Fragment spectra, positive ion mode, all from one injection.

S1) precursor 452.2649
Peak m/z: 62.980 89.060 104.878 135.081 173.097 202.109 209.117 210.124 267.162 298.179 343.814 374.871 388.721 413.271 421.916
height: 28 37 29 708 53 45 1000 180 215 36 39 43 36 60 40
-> Tentatively CC(O)COCC(O)COc1ccc(C(C)(C)c2ccc(OCC(O)CO)cc2)cc1 or a related isomer (C24H34O7, [M+NH4]+). Likely class: Benzene and substituted derivatives. Retention 220 s.
Peak formulas, by exact mass: 135.081 C9H11O+; 209.117 C12H17O3+
Chance of each structure for C24H34O7 [M+NH4]+: 22% CC(O)COCC(O)COc1ccc(C(C)(C)c2ccc(OCC(O)CO)cc2)cc1; 7% CC(C)(c1ccc(OCC(O)CO)cc1)c1ccc(OCC(O)COCCCO)cc1 (in silico); 71% other

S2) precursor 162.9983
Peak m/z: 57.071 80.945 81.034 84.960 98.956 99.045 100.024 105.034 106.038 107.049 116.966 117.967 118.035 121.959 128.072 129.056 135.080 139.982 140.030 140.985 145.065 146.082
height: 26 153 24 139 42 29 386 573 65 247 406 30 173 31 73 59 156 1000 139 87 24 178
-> Likely inorganic or metal-containing ion. A better scan would help confirm this. Retention 221 s.

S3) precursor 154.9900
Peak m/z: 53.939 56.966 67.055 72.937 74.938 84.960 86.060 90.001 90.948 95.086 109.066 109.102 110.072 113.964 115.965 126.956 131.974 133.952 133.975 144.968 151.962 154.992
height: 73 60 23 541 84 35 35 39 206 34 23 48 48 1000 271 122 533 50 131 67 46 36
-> Likely inorganic or metal-containing ion. Retention 221 s.

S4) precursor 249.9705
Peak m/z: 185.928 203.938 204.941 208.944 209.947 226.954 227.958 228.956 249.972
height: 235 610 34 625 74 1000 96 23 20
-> Likely inorganic or metal-containing ion. Retention 222 s.

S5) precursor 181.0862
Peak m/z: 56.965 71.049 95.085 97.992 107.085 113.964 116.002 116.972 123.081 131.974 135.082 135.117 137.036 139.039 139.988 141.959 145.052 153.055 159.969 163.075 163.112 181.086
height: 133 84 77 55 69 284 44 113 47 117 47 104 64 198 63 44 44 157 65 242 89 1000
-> The ion is C10H13O3+. Possibly formed in the source. Retention 222 s.

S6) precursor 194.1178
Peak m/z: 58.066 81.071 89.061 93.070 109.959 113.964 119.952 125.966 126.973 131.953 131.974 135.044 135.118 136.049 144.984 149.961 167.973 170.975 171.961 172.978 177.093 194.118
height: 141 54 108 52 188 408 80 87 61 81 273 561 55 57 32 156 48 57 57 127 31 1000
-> Best ion formula, uncertain: C11H16NO2+. Retention 223 s.

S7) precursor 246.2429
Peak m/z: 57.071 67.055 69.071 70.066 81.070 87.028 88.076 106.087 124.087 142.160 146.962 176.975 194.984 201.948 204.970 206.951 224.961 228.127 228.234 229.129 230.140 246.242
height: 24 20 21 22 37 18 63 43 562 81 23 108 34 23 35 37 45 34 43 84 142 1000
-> Best ion formula, uncertain: C14H32NO2+. Retention 223 s.

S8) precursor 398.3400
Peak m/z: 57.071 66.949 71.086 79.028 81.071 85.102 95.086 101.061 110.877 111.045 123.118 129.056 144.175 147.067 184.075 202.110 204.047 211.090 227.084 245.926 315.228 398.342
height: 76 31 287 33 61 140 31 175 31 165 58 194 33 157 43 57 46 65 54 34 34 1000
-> Best ion formula, uncertain: C27H44NO+. The call may need more than this one scan. Retention 223 s.
Peak formulas, by exact mass: 57.071 C4H9+; 71.086 C5H11+; 81.071 C6H9+; 85.102 C6H13+; 95.086 C7H11+; 129.056 C9H7N+•; 144.175 C9H22N+; 147.067 C9H9NO+•; 398.342 C27H44NO+ (precursor)
Chance of each structure for C27H43NO [M+H]+: 26% Solanidine, CC1CCC2C(C)C3C(CC4C5CC=C6CC(O)CCC6(C)C5CCC43C)N2C1; 4% CC1CCC2C(C)C3(C)C4CCC5C(CC=C6CC(O)CCC65C)C4CC3N2C1; 3% CC1CCC2C(C)C3CCC4C5CC=C6CC(O)CCC6(C)C5CCC34CN2C1; 3% Veralinine, CC1CCC(C(C)C2(C)CCC3C2=CCC2C3CC=C3CC(O)CCC32C)NC1; 64% other

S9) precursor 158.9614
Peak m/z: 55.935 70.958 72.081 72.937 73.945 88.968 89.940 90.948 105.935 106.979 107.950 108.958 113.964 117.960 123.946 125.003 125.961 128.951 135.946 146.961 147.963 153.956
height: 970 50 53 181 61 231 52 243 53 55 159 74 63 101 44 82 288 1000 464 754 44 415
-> Likely inorganic or metal-containing ion. Retention 224 s.

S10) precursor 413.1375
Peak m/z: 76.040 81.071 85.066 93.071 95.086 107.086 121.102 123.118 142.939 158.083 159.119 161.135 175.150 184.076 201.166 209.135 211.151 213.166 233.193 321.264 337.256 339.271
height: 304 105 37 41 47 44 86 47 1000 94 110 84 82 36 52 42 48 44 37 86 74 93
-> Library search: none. No confident formula. Small ions: 81.071 C6H9+, 76.040 C2H6NO2+. Retention 224 s.

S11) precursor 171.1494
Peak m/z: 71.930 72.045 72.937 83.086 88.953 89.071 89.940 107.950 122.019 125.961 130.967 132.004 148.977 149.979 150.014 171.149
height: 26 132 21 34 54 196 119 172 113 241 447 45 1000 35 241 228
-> Best ion formula, uncertain: C9H19N2O+. Much of the strong signal is not assigned to this ion. Retention 227 s.

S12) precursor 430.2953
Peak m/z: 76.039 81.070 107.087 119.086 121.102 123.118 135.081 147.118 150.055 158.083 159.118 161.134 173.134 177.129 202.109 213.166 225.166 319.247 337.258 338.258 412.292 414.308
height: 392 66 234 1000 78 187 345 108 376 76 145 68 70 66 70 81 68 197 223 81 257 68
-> Tentatively glycocholic acid, CC(CCC(=O)NCC(=O)O)C1CCC2C3C(O)CC4CC(O)CCC4(C)C3CC(O)C12C or a related isomer (C26H43NO6, [M+H-2H2O]+). Likely class: Steroids and steroid derivatives. A better scan would help confirm this. Retention 228 s.
Peak formulas, by exact mass: 76.039 C2H6NO2+; 81.070 C6H9+; 107.087 C8H11+; 119.086 C9H11+; 121.102 C9H13+; 135.081 C9H11O+; 150.055 C8H8NO2+; 159.118 C12H15+

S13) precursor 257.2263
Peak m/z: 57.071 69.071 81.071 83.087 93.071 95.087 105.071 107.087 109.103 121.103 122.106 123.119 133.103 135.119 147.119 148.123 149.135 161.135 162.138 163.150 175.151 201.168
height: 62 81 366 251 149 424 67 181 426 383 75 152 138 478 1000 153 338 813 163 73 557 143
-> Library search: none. No confident formula. Small ions: 93.071 C7H9+, 81.071 C6H9+, 69.071 C5H9+, 57.071 C4H9+. Retention 229 s.

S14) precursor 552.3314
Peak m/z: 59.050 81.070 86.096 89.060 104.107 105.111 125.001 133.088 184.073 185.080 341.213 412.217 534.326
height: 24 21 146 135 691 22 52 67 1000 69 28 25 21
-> Tentatively the lipid LPC 18:2;O2 (C26H50NO9P, [M+H]+). Retention 229 s.
Peak formulas, by exact mass: 86.096 C5H12N+; 89.060 C4H9O2+; 104.107 C5H14NO+; 125.001 C2H6O4P+; 184.073 C5H15NO4P+

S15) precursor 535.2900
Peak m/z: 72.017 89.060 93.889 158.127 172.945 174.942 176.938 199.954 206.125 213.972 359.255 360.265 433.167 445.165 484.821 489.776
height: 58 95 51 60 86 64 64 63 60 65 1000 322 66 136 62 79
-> Likely formula C27H44O9 ([M+Na]+, ion C27H44NaO9+). Likely class: Steroids and steroid derivatives. A better scan would help confirm this. Retention 230 s.
Peak formulas, by exact mass: 89.060 C4H9O2+; 359.255 C21H36NaO3+
Chance of each structure for C27H44O9 [M+Na]+: 7% Pregnanetriol 3a-O-b-glucuronide, CC(O)C1(O)CCC2C3CCC4CC(OC5OC(C(=O)O)C(O)C(O)C5O)CCC4(C)C3CCC21C; 3% CC(O)C1CCC2C3CC(O)C4CC(OC5OC(C(=O)O)C(O)C(O)C5O)CCC4(C)C3CCC12C; 90% other

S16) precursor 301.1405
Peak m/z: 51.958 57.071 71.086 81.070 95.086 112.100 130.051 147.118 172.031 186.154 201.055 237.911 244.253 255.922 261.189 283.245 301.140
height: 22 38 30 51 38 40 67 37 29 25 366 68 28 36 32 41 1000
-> Best ion formula, uncertain: C13H21N2O6+. The call may need more than this one scan. Retention 230 s.
Peak formulas, by exact mass: 57.071 C4H9+; 71.086 C5H11+; 81.070 C6H9+; 95.086 C7H11+; 130.051 C5H8NO3+; 201.055 C12H9O3+; 301.140 C13H21N2O6+ (precursor)

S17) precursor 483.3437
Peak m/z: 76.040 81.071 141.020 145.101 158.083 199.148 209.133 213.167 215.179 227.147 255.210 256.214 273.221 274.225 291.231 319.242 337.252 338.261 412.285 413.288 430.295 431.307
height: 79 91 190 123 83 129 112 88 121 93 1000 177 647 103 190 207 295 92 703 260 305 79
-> Best ion formula, uncertain: C26H47N2O6+. Retention 231 s.
Peak formulas, by exact mass: 76.040 C2H6NO2+; 81.071 C6H9+; 145.101 C11H13+; 199.148 C15H19+; 209.133 C16H17+; 215.179 C16H23+; 255.210 C19H27+; 273.221 C19H29O+; 291.231 C19H31O2+; 319.242 C24H31+; 337.252 C24H33O+; 412.285 C26H38NO3+ (H9NO3 lost); 430.295 C26H40NO4+ (2 H2O + NH3 lost)

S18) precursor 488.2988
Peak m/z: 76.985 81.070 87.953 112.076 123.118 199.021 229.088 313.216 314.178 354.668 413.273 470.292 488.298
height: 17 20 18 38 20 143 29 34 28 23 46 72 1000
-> Best ion formula, uncertain: C26H43NNaO6+. Retention 231 s.
Peak formulas, by exact mass: 81.070 C6H9+; 112.076 C6H10NO+; 123.118 C9H15+; 199.021 C6H8NaO6+; 488.298 C26H43NNaO6+ (precursor)
Chance of each structure for C26H43NO6 [M+Na]+: 7% CC(CCC(=O)NCC(=O)O)C1CCC2C3CC(O)C4CC(O)CCC4(C)C3CC(O)C12C; 7% CC(CCC(=O)NCC(=O)O)C1CCC2C3(O)CCC4CC(O)CCC4(C)C3CC(O)C12C; 5% CC(CCC(=O)O)C1CCC2C3C(O)CC4CC(OC(=O)CN)CCC4(C)C3CC(O)C12C; 3% glycohyocholic acid, CC(CCC(=O)NCC(=O)O)C1CCC2C3C(O)C(O)C4CC(O)CCC4(C)C3CCC12C; 78% other

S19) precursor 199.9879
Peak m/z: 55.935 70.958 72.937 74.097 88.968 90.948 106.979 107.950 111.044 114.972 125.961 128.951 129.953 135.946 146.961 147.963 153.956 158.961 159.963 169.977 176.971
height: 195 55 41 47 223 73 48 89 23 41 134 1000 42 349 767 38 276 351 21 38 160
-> Likely inorganic or metal-containing ion. Retention 232 s.

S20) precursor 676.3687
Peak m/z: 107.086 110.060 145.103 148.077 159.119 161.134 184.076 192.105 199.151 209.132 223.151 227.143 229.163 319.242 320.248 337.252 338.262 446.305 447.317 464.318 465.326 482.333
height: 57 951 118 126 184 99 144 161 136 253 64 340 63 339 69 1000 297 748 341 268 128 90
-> Best ion formula, uncertain: C36H54NO11+. Retention 232 s.
Peak formulas, by exact mass: 107.086 C8H11+; 110.060 C6H8NO+; 184.076 C12H10NO+; 209.132 C16H17+; 227.143 C16H19O+; 319.242 C24H31+; 337.252 C24H33O+; 338.262 C24H34O+•; 446.305 C30H40NO2+; 464.318 C30H42NO3+; 465.326 C30H43NO3+•

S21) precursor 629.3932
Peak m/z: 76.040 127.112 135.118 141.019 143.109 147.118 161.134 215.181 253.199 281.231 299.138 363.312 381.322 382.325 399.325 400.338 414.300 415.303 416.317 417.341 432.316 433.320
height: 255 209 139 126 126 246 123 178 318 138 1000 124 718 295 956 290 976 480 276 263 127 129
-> Best ion formula, uncertain: C33H57O11+. A better scan would help confirm this. Retention 232 s.

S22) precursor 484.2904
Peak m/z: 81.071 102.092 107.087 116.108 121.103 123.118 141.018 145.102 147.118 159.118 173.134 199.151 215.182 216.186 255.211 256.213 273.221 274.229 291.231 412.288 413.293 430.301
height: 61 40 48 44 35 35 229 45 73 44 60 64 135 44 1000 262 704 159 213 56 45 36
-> Likely Androsterone glucuronide, CC12CCC3C(CCC4CC(OC5OC(C(=O)O)C(O)C(O)C5O)CCC43C)C1CCC2=O or a close isomer (C25H38O8, [M+NH4]+). Likely class: Steroids and steroid derivatives. Retention 233 s.
Peak formulas, by exact mass: 81.071 C6H9+; 141.018 C6H5O4+; 145.102 C11H13+; 147.118 C11H15+; 159.118 C12H15+; 255.211 C19H27+; 273.221 C19H29O+; 274.229 C19H30O+•; 291.231 C19H31O2+
Chance of each structure for C25H38O8 [M+NH4]+: 73% Androsterone glucuronide, CC12CCC3C(CCC4CC(OC5OC(C(=O)O)C(O)C(O)C5O)CCC43C)C1CCC2=O; 5% 5alpha-dihydrotestosterone 17-O-(beta-glucuronate), CC12CCC(=O)CC1CCC1C2CCC2(C)C(OC3OC(C(=O)O)C(O)C(O)C3O)CCC12; 22% other

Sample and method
Species: Homo sapiens
Mass spectrometer: Q Exactive
Preparation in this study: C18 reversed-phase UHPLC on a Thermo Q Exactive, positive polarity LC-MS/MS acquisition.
Method: C18 RP-UHPLC, positive mode, Q Exactive
Material: blood plasma
Title: ONR HumanStudy
Keywords: Sleep
